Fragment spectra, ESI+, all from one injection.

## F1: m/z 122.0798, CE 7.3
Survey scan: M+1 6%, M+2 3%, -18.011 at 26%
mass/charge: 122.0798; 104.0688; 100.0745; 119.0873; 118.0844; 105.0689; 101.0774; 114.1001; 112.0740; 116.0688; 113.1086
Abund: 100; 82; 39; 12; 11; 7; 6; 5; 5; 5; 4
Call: Mass differences fit H2O to 104.0688. Fragments with one fitting formula: 104.0688 C4H10NO2+. Observed at 400 s.

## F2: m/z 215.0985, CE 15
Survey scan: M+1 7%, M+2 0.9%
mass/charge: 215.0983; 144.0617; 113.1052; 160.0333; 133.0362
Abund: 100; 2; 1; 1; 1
annotation: C7H16N2NaO4+ precursor; C4H11NNaO3+ loss of C3H5NO; -; -; -
Call: Tentative composition C7H16N2NaO4+. This scan alone may not settle the call. Observed at 403 s.

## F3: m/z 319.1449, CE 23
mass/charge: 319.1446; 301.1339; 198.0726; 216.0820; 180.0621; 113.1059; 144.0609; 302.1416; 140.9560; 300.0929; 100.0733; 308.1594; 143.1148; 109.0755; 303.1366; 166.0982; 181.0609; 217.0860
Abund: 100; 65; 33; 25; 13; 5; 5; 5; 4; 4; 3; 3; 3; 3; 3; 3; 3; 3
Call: Mass differences fit H2O to 301.1339. Fragments with one fitting formula: 113.1059 C6H13N2+. Observed at 403 s.

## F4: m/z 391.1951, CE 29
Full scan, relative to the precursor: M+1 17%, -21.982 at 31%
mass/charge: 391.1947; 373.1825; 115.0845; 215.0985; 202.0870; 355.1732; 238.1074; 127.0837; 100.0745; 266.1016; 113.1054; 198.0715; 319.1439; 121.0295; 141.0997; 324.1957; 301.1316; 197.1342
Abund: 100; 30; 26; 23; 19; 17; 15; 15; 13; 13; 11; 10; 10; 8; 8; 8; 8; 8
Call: Mass differences fit 2 H2O to 355.1732. Observed at 403 s.

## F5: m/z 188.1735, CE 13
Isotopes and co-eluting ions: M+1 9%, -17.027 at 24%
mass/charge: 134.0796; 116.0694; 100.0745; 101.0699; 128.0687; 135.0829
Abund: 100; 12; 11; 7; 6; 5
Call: Tentative composition C9H22N3O+. The call may need more than this one scan. Some main peaks are unassigned, so the spectrum may be mixed. Observed at 403 s.

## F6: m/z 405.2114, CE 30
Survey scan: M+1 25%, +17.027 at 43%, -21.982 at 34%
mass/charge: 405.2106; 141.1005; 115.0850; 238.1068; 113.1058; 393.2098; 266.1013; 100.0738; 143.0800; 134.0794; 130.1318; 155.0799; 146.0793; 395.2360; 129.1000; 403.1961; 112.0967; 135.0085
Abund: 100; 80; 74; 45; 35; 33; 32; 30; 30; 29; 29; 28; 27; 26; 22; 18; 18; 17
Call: Fragments with one fitting formula: 146.0793 C6H12NO3+, 143.0800 C6H11N2O2+, 134.0794 C5H12NO3+, 115.0850 C5H11N2O+, 113.1058 C6H13N2+. Observed at 404 s.

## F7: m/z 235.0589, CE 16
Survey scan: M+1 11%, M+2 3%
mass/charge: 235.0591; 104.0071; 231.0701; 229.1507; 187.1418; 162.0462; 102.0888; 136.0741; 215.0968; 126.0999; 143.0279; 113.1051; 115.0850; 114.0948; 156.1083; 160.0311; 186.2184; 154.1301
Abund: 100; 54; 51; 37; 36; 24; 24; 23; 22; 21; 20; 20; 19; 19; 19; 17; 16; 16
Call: Fragments with one fitting formula: 115.0850 C5H11N2O+. Observed at 404 s.

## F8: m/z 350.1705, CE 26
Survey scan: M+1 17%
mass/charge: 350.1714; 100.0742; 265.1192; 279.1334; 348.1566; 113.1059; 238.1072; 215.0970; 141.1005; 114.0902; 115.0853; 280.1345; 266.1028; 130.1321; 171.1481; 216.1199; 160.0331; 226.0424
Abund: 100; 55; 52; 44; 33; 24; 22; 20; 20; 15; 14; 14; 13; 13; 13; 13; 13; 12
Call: Fragments with one fitting formula: 171.1481 C9H19N2O+, 130.1321 C6H16N3+, 115.0853 C5H11N2O+, 113.1059 C6H13N2+. Observed at 404 s.

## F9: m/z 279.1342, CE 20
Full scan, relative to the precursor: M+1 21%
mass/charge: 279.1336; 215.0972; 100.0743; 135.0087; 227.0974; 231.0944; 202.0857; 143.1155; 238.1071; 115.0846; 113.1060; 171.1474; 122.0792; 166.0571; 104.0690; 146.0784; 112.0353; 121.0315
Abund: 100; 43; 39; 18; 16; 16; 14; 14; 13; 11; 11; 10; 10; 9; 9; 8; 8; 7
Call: Fragments with one fitting formula: 122.0792 C4H12NO3+, 113.1060 C6H13N2+, 104.0690 C4H10NO2+. Observed at 409 s.

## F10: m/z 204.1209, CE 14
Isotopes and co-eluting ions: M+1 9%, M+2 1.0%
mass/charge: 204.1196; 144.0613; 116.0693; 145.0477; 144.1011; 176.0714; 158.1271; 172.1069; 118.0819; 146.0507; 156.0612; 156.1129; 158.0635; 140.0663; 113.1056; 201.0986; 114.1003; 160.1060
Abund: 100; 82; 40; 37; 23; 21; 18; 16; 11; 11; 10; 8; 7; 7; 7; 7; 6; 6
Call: Mass differences fit C3H9N to 145.0477, C2H4O2 to 144.1011. Fragments with one fitting formula: 160.1060 C6H14N3O2+, 158.1271 C7H16N3O+, 144.1011 C7H14NO2+, 116.0693 C5H10NO2+, 113.1056 C6H13N2+. Observed at 411 s.

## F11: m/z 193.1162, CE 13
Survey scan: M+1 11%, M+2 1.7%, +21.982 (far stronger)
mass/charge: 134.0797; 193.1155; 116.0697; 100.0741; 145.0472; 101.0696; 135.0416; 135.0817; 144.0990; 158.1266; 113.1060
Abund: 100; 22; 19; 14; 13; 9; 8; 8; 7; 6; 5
annotation: C5H12NO3+ loss of C2H5NO; C7H17N2O4+ precursor; C5H10NO2+ loss of C2H7NO2; C5H10NO+ loss of C2H7NO3; -; C4H9N2O+ loss of C3H8O3; -; -; -; -; C6H13N2+ loss of CH4O4
Call: Tentative composition C7H17N2O4+. Another ion of the same compound would help confirm this. Observed at 411 s.

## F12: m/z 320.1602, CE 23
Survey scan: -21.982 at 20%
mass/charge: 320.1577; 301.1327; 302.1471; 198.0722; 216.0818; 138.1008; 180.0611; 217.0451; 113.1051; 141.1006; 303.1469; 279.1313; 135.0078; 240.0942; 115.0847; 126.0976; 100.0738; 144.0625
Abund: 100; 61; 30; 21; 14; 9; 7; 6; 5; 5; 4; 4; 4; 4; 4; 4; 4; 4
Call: Fragments with one fitting formula: 138.1008 C7H12N3+, 115.0847 C5H11N2O+. Observed at 411 s.

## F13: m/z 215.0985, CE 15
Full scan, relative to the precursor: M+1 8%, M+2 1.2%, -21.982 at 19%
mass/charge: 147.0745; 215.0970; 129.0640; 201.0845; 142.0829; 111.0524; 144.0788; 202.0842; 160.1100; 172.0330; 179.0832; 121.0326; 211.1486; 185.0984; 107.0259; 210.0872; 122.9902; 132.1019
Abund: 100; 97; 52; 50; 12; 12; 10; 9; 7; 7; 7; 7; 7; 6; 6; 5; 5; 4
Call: Fragments with one fitting formula: 147.0745 C5H11N2O3+. Observed at 414 s.

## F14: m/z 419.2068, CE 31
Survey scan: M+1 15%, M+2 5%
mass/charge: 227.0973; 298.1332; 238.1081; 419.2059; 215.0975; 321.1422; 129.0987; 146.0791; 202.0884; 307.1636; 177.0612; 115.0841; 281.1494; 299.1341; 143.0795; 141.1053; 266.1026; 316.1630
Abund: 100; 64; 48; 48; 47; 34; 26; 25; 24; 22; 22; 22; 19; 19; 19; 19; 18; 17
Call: Fragments with one fitting formula: 146.0791 C6H12NO3+, 143.0795 C6H11N2O2+. Observed at 414 s.

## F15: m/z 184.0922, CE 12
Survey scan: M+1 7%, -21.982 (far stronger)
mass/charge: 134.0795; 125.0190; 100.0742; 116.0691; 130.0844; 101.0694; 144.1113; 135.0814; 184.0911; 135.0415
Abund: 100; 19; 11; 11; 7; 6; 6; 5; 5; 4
annotation: C5H12NO3+ loss of C2H3Na; C4H6NaO3+ loss of C3H9N; C5H10NO+ loss of C2H5NaO2; C5H10NO2+ loss of C2H5NaO; C6H12NO2+ loss of CH3NaO; -; -; -; C7H15NNaO3+ precursor; -
Call: Tentative composition C7H15NNaO3+. Another ion of the same compound would help confirm this. Observed at 414 s.

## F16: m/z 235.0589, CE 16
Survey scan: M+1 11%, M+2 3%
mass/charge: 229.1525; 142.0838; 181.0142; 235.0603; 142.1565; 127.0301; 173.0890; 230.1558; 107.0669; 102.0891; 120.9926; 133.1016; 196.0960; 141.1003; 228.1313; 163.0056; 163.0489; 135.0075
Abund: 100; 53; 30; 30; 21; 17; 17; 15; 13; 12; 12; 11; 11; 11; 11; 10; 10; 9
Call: No annotation. Observed at 414 s.

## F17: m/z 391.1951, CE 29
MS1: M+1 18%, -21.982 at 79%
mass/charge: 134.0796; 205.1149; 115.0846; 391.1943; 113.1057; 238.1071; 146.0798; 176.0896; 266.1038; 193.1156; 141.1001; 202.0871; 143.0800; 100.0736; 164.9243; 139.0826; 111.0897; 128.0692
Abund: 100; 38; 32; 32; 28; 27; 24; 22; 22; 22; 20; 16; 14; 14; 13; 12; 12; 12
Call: Fragments with one fitting formula: 146.0798 C6H12NO3+, 143.0800 C6H11N2O2+, 134.0796 C5H12NO3+, 113.1057 C6H13N2+. Observed at 414 s.

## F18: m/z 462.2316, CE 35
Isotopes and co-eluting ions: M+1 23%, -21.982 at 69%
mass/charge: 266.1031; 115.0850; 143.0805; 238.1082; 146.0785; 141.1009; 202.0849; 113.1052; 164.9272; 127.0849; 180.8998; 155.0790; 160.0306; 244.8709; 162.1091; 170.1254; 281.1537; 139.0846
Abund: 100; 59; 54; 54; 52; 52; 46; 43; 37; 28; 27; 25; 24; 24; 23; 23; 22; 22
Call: Fragments with one fitting formula: 143.0805 C6H11N2O2+, 115.0850 C5H11N2O+. Observed at 415 s.

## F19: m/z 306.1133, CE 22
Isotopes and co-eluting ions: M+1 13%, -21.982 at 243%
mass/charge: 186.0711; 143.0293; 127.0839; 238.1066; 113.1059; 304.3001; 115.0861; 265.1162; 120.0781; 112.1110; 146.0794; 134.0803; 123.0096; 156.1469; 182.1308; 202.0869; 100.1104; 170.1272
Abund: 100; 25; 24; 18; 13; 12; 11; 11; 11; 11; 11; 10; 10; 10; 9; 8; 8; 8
annotation: C6H13NNaO4+; C4H8NaO4+; -; -; -; -; -; -; C6H11NNa+; C7H14N+; C6H12NO3+; C5H12NO3+; -; -; -; -; C6H14N+; -
Call: Tentative composition C10H21NNaO8+. This scan alone may not settle the call. Observed at 418 s.

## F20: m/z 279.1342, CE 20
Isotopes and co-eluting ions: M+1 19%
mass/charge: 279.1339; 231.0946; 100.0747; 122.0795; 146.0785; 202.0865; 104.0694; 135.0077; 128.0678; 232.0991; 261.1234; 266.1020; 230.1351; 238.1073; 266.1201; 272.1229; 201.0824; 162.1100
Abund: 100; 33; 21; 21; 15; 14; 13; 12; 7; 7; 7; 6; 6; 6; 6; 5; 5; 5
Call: Mass differences fit H2O to 261.1234. Fragments with one fitting formula: 122.0795 C4H12NO3+, 104.0694 C4H10NO2+. Observed at 418 s.

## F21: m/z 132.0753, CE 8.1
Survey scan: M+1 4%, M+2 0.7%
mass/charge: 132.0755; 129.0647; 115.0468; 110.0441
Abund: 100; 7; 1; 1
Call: Composition C4H10N3O2+; not identified further. This scan alone may not settle the call. Observed at 428 s.

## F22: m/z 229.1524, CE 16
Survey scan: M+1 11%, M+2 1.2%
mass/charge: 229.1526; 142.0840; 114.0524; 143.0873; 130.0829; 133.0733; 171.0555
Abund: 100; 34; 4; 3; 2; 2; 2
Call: Composition C11H21N2O3+; not identified further. This scan alone may not settle the call. Observed at 428 s.

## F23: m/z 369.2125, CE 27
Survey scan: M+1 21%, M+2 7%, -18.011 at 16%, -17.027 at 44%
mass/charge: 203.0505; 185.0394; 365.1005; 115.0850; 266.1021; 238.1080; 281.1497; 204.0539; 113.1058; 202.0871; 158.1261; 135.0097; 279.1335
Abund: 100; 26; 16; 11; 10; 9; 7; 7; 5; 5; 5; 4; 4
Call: Fragments with one fitting formula: 115.0850 C5H11N2O+, 113.1058 C6H13N2+. Observed at 429 s.

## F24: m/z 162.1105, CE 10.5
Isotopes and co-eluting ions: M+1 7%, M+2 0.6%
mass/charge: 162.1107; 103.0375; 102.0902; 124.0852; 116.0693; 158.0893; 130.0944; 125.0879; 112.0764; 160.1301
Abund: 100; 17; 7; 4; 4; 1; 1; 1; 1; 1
annotation: C7H16NO3+ precursor; C4H7O3+ loss of C3H9N; C5H12NO+ loss of C2H4O2; -; C5H10NO2+ loss of C2H6O; -; -; -; -; -
Call: [M]+ of C7H16NO3; best candidate, uncertain: Carnitine, C[N+](C)(C)CC(O)CC(=O)O. Observed at 431 s.
Possible structures for C7H16NO3 [M]+ (probability): Carnitine, C[N+](C)(C)CC(O)CC(=O)O: 0.53 | other: 0.47

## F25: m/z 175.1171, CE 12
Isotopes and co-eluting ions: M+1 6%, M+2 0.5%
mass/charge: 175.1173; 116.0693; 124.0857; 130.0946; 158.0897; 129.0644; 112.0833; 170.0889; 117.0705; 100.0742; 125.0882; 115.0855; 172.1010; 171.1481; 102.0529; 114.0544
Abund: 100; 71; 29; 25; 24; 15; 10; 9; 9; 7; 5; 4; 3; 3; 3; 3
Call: Composition C6H15N4O2+; not identified further. This scan alone may not settle the call. Observed at 432 s.

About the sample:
Organism: Homo sapiens
Mass spectrometer: Agilent 6550 QTOF
Sample: material: follicular fluid; method: HILIC positive mode; sample source: Follicular fluid; fertility status: Control
Data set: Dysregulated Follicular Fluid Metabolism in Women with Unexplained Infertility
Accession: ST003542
